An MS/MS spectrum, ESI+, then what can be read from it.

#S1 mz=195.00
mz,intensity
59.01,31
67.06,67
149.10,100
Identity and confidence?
Likely inorganic or metal-containing ion. This scan alone may not settle the call. RT 126 s.

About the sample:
MS platform: ABI Sciex 5600 TripleTOF
Run type: standard
Run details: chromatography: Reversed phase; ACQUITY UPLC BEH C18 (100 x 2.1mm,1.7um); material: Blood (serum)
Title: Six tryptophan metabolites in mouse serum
